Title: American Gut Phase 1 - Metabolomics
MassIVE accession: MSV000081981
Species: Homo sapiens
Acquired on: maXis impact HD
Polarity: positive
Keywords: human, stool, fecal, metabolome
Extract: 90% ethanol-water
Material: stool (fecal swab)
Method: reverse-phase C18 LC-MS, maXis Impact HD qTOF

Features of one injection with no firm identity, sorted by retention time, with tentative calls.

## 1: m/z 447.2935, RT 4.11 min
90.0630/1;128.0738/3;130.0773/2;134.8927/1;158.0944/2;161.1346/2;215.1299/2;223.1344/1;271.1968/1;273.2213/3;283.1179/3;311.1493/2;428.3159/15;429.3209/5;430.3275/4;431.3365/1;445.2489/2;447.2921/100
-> Ion formula probably C21H44NaO8+. Another ion of the same compound would help confirm this.

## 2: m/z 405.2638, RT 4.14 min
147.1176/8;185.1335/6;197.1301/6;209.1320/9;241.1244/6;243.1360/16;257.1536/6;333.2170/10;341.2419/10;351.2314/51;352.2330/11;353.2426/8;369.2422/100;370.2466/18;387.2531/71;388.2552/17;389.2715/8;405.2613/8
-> Likely formula C24H36O5 ([M+H]+, ion C24H37O5+). This scan alone may not settle the call.
Peak formulas, by exact mass: 209.1320 = C16H17+; 243.1360 = C16H19O2+; 257.1536 = C17H21O2+; 351.2314 = C24H31O2+; 369.2422 = C24H33O3+; 387.2531 = C24H35O4+; 405.2613 = C24H37O5+ precursor
Chance of each structure for C24H36O5 [M+H]+: 2beta,3beta-Dihydroxy-6-oxo-5alpha-chol-7-en-24-oic acid, CC(CCC(=O)O)C1CCC2C3=CC(=O)C4CC(O)C(O)CC4(C)C3CCC21C, p=13%; 3alpha,12alpha-Dihydroxy-6-oxo-5beta-chol-7-en-24-oic Acid, CC(CCC(=O)O)C1CCC2C3=CC(=O)C4CC(O)CCC4(C)C3CC(O)C21C, p=8%; 3alpha-Hydroxy-1,7-dioxo-5beta-cholan-24-oic Acid, CC(CCC(=O)O)C1CCC2C3C(=O)CC4CC(O)CC(=O)C4(C)C3CCC12C, p=5%; 7beta-hydroxy-3,12-dioxo-5beta-cholan-24-oate, CC(CCC(=O)O)C1CCC2C3C(O)CC4CC(=O)CCC4(C)C3CC(=O)C12C, p=4%; other, p=70%

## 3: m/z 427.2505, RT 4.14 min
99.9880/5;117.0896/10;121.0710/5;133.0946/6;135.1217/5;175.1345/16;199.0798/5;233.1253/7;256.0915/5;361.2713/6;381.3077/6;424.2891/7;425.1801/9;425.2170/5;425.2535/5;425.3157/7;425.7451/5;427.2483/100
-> Ion formula probably C26H35O5+. This scan alone may not settle the call.

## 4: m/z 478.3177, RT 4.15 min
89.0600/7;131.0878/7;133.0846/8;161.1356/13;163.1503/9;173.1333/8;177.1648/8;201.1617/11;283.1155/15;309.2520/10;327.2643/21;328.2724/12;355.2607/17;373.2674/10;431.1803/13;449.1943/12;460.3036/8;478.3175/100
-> Ion formula probably C27H44NO6+. This scan alone may not settle the call.

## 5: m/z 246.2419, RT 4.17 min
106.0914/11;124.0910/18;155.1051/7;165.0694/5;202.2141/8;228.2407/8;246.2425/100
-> Ion formula probably C14H32NO2+. This scan alone may not settle the call.

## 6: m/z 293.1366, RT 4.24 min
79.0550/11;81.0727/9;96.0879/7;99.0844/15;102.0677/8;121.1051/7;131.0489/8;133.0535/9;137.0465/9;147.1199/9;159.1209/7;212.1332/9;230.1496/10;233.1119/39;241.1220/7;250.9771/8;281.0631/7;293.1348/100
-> Ion formula probably C14H22NaO5+. This scan alone may not settle the call.

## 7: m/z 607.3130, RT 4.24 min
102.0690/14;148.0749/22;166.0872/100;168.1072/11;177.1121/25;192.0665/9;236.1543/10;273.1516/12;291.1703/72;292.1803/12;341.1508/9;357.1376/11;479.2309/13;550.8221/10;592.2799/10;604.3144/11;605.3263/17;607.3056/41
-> Ion formula probably C33H43N4O7+. This scan alone may not settle the call.
Peak formulas, by exact mass: 148.0749 = C9H10NO+; 273.1516 = C20H19N+•; 291.1703 = C16H23N2O3+; 292.1803 = C19H22N3+; 357.1376 = C14H21N4O7+; 607.3056 = C33H43N4O7+ precursor

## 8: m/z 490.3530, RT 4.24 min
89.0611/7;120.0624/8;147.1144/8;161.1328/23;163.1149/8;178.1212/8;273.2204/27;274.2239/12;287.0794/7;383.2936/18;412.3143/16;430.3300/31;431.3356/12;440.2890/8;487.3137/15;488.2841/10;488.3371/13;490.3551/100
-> Ion formula probably C29H48NO5+.

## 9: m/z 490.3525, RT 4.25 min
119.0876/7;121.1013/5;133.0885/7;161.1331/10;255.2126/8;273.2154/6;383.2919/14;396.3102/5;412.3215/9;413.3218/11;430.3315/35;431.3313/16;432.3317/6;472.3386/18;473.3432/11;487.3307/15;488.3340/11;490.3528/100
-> Ion formula C29H48NO5+; adduct and structure open.

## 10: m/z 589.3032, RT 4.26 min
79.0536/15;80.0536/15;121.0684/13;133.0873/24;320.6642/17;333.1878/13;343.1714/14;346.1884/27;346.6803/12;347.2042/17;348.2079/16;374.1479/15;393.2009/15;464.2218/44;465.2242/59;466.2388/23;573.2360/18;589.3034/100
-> Likely formula C33H40N4O6 ([M+H]+, ion C33H41N4O6+).
Peak formulas, by exact mass: 79.0536 = C6H7+; 343.1714 = C15H25N3O6+•; 346.1884 = C19H26N2O4+•; 374.1479 = C22H20N3O3+; 393.2009 = C20H29N2O6+; 464.2218 = C31H30NO3+; 465.2242 = C28H33O6+; 466.2388 = C31H32NO3+; 589.3034 = C33H41N4O6+ precursor
Chance of each structure for C33H40N4O6 [M+H]+: C=CC1=C(C)C(CC2=NC(=Cc3[nH]c(CC4NC(=O)C(C)=C4CC)c(C)c3CCC(=O)O)C(CCC(=O)O)=C2C)NC1=O, p=38%; other, p=62%

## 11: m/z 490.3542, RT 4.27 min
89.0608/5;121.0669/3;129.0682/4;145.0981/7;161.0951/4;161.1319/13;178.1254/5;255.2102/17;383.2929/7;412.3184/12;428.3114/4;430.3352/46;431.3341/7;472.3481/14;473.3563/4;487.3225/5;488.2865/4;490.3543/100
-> Ion formula probably C29H48NO5+.

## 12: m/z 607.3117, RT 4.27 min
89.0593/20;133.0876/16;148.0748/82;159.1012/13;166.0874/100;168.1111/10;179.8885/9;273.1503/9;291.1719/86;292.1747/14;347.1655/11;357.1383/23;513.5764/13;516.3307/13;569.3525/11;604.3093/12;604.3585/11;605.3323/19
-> Ion formula probably C33H43N4O7+. This scan alone may not settle the call.
Peak formulas, by exact mass: 148.0748 = C9H10NO+; 159.1012 = C8H15O3+; 291.1719 = C19H21N3+•; 347.1655 = C23H23O3+; 357.1383 = C14H21N4O7+

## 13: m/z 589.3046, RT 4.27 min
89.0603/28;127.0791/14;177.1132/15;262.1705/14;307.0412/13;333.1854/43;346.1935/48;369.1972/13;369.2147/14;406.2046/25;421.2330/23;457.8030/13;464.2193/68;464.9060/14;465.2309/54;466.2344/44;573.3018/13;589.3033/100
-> Likely formula C33H40N4O6 ([M+H]+, ion C33H41N4O6+). This scan alone may not settle the call.
Peak formulas, by exact mass: 262.1705 = C20H22+•; 333.1854 = C23H25O2+; 346.1935 = C24H26O2+•; 369.1972 = C25H25N2O+; 406.2046 = C28H26N2O+•; 421.2330 = C22H33N2O6+; 465.2309 = C31H31NO3+•; 589.3033 = C33H41N4O6+ precursor
Chance of each structure for C33H40N4O6 [M+H]+: C=CC1=C(C)C(CC2=NC(=Cc3[nH]c(CC4NC(=O)C(C)=C4CC)c(C)c3CCC(=O)O)C(CCC(=O)O)=C2C)NC1=O, p=10%; other, p=90%

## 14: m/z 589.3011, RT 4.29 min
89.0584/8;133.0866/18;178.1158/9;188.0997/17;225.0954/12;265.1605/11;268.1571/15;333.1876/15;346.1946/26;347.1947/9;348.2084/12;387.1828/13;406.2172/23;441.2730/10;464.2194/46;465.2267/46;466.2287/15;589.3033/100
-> Likely formula C33H40N4O6 ([M+H]+, ion C33H41N4O6+). Likely class: Tetrapyrroles and derivatives. This scan alone may not settle the call.
Peak formulas, by exact mass: 268.1571 = C17H20N2O+•; 346.1946 = C15H28N3O6+; 347.1947 = C19H27N2O4+; 406.2172 = C29H28NO+; 441.2730 = C26H37N2O4+; 465.2267 = C28H33O6+; 589.3033 = C33H41N4O6+ precursor

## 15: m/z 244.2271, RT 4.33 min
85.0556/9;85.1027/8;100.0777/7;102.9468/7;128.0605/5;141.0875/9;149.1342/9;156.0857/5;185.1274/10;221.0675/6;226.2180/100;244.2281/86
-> Ion formula probably C14H30NO2+.

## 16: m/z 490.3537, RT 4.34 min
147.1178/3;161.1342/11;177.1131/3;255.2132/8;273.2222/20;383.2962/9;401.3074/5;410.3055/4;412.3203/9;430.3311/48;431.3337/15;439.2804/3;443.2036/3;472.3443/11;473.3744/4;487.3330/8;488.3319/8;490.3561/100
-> Losses from the precursor: H2O to 472.3443, C2H4O2 to 430.3311.

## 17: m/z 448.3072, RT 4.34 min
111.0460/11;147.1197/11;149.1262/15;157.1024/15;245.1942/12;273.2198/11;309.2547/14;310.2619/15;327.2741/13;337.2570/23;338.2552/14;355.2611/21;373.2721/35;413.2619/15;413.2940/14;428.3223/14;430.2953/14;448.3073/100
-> Ion formula probably C26H42NO5+.

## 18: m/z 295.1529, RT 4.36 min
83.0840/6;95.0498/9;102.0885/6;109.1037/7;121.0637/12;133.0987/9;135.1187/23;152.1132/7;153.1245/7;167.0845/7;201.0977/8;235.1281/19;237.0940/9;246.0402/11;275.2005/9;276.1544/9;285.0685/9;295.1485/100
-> Losses from the precursor: C6H10O5 to 133.0987. Fragments with one fitting formula: 95.0498 C6H7O+.

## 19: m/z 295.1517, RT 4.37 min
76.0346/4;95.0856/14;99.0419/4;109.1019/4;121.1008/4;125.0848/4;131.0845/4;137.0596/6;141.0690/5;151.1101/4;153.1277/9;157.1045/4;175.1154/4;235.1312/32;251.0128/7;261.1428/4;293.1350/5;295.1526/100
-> Likely formula C14H24O5 ([M+Na]+, ion C14H24NaO5+).
Peak formulas, by exact mass: 95.0856 = C7H11+; 99.0419 = C3H8NaO2+; 109.1019 = C8H13+; 121.1008 = C9H13+; 131.0845 = C10H11+; 137.0596 = C8H9O2+; 141.0690 = C11H9+; 153.1277 = C10H17O+; 235.1312 = C12H20NaO3+; 295.1526 = C14H24NaO5+ precursor

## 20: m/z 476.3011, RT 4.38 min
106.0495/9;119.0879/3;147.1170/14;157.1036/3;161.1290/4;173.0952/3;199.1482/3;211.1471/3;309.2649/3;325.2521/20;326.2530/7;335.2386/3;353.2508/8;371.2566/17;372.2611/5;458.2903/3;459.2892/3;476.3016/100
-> Likely formula C27H41NO6 ([M+H]+, ion C27H42NO6+).
Peak formulas, by exact mass: 106.0495 = C3H8NO3+; 147.1170 = C11H15+; 173.0952 = C12H13O+; 199.1482 = C15H19+; 211.1471 = C16H19+; 325.2521 = C23H33O+; 371.2566 = C24H35O3+; 458.2903 = C27H40NO5+; 476.3016 = C27H42NO6+ precursor

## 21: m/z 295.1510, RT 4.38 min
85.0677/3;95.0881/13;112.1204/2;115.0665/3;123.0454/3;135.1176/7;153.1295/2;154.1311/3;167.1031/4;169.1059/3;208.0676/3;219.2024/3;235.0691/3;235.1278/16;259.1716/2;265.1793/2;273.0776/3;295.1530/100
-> Ion formula probably C14H24NaO5+. This scan alone may not settle the call.

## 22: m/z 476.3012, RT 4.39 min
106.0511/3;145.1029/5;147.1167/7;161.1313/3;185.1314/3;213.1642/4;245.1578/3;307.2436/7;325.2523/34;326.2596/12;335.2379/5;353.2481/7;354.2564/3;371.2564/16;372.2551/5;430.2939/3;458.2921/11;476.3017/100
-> Ion formula probably C27H42NO6+.
Peak formulas, by exact mass: 147.1167 = C11H15+; 161.1313 = C12H17+; 185.1314 = C14H17+; 213.1642 = C16H21+; 325.2523 = C23H33O+; 326.2596 = C23H34O+•; 335.2379 = C24H31O+; 353.2481 = C24H33O2+; 371.2564 = C24H35O3+; 430.2939 = C26H40NO4+; 458.2921 = C27H40NO5+; 476.3017 = C27H42NO6+ precursor

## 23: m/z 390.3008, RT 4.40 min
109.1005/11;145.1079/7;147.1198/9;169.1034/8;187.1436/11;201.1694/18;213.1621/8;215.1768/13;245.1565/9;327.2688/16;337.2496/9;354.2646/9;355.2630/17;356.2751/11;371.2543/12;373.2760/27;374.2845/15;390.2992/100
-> Ion formula C24H40NO3+; adduct and structure open.

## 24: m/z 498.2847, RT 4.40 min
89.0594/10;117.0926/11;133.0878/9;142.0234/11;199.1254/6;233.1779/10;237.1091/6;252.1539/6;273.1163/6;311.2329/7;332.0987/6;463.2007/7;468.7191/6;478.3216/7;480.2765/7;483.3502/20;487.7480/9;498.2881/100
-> Fragments with one fitting formula: 89.0594 C4H9O2+. Commonly read as 89.0594 (polyethylene glycol unit), though other structures fit.

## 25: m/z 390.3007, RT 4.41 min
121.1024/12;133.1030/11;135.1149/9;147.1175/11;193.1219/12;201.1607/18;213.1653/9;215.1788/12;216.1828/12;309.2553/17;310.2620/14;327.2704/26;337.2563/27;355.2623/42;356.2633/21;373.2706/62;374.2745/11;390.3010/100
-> Ion formula C24H40NO3+; adduct and structure open.
